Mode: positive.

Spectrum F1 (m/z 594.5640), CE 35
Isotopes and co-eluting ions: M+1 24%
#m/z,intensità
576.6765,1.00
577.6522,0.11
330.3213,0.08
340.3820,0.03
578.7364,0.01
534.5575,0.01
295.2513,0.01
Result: Reads as inorganic or metal-containing ion. Eluted at 6285 s.

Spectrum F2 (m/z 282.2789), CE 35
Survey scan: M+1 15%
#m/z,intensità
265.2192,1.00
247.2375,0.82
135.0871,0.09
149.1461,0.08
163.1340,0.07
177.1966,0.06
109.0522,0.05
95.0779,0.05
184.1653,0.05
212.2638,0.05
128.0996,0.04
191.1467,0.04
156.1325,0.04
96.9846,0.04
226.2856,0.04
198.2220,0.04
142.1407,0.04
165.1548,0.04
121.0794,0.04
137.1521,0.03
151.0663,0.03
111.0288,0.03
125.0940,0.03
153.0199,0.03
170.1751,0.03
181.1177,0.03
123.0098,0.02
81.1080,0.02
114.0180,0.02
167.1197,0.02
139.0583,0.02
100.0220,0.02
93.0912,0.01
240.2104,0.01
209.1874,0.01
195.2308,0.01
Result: Best ion formula, uncertain: C18H36NO+. This scan alone may not settle the call. Some main peaks are unassigned, so the spectrum may be mixed. Eluted at 6285 s.

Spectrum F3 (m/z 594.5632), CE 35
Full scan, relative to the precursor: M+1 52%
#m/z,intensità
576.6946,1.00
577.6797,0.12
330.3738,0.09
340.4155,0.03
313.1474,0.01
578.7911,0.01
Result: Reads as inorganic or metal-containing ion. This scan alone may not settle the call. Eluted at 6286 s.

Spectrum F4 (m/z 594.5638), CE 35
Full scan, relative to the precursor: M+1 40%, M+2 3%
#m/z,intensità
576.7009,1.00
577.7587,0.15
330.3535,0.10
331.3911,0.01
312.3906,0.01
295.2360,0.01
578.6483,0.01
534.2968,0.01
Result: Reads as inorganic or metal-containing ion. This scan alone may not settle the call. Eluted at 6287 s.

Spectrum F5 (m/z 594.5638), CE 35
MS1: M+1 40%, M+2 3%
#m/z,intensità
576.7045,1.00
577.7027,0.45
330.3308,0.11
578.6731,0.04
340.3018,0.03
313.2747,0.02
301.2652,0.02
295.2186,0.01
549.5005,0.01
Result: Reads as inorganic or metal-containing ion. This scan alone may not settle the call. Eluted at 6288 s.

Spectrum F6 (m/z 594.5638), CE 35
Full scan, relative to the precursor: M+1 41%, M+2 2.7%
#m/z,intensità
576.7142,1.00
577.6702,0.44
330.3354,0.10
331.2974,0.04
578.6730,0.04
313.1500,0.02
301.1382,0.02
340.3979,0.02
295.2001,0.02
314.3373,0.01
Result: Reads as inorganic or metal-containing ion. This scan alone may not settle the call. Eluted at 6289 s.

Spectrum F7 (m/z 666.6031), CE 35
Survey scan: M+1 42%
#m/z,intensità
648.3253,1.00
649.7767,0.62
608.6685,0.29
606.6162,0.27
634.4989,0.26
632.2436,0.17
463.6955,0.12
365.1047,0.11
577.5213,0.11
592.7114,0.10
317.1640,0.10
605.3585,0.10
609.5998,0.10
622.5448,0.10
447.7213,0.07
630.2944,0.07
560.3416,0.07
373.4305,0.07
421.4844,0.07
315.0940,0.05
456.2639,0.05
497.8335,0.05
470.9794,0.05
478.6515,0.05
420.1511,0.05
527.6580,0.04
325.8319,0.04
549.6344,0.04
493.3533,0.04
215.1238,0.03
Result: Best ion formula, uncertain: C41H80NO5+. This scan alone may not settle the call. Some main peaks are unassigned, so the spectrum may be mixed. Eluted at 6290 s.

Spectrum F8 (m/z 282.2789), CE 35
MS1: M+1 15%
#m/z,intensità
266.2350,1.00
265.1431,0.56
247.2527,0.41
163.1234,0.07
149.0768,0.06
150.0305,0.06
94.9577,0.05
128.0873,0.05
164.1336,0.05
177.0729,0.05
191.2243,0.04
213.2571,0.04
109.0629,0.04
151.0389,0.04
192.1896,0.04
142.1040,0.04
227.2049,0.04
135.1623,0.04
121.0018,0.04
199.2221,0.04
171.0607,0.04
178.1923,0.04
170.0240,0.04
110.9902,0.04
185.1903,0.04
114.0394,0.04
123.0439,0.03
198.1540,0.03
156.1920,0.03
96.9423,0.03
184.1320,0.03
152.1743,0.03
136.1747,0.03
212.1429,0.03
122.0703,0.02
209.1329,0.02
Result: Best ion formula, uncertain: C18H36NO+. Some main peaks are unassigned, so the spectrum may be mixed. Eluted at 6291 s.

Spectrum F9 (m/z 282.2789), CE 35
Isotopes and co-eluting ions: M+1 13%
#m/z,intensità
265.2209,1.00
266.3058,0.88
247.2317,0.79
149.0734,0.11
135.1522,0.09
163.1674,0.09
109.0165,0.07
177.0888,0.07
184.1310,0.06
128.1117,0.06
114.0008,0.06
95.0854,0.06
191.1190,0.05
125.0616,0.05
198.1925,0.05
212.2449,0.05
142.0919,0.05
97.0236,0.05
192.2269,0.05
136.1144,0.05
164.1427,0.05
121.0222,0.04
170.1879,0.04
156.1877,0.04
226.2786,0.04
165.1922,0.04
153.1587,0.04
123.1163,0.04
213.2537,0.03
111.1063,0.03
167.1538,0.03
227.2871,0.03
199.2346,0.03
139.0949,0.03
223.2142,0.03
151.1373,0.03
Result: Best ion formula, uncertain: C18H36NO+. This scan alone may not settle the call. Some main peaks are unassigned, so the spectrum may be mixed. Eluted at 6293 s.

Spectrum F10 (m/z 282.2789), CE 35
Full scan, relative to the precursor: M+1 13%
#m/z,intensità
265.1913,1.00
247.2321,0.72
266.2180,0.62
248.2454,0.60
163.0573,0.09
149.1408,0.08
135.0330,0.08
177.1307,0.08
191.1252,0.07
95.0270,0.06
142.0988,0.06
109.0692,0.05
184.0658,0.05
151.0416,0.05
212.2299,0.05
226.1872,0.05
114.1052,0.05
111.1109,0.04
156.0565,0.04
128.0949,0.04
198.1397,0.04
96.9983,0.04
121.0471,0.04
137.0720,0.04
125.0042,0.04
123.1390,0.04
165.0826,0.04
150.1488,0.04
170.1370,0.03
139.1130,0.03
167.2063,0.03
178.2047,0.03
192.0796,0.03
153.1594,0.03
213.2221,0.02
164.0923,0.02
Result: Best ion formula, uncertain: C18H36NO+. Some main peaks are unassigned, so the spectrum may be mixed. Eluted at 6296 s.

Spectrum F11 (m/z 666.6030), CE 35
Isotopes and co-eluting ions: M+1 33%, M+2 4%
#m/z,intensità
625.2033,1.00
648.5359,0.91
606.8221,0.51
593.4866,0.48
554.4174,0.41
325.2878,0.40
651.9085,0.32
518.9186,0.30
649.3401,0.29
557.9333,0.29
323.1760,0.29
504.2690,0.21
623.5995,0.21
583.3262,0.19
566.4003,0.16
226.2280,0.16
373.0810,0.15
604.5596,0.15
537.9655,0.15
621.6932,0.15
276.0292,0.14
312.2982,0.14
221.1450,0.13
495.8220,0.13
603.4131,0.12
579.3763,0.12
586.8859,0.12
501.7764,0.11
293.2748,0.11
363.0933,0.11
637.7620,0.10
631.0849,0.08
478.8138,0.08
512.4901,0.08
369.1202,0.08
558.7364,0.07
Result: Best ion formula, uncertain: C41H80NO5+. This scan alone may not settle the call. Some main peaks are unassigned, so the spectrum may be mixed. Eluted at 6305 s.

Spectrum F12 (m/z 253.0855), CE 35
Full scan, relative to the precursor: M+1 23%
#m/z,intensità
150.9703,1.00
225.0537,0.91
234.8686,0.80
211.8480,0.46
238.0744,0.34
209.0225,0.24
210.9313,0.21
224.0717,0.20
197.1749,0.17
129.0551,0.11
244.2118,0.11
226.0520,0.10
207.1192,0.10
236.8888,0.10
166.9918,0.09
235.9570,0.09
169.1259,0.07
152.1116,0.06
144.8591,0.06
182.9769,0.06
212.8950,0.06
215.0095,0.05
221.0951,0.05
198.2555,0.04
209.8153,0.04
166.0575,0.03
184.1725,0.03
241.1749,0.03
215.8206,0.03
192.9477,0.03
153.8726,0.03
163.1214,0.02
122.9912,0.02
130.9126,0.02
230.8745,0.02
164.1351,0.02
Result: Precursor loses C2H4 to 225.0537. Small ions: 129.0551 C6H9O3+. Eluted at 6316 s.

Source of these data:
Listed for the study as a whole: Petroselinum crispum, blank sample
MS platform: LTQ-FT (Thermo Fisher Scientific)
This injection: organism: Petroselinum crispum; cultivar: Paramount; treatment: cultivation shelf grown
Project: LC-MS analysis of parsley
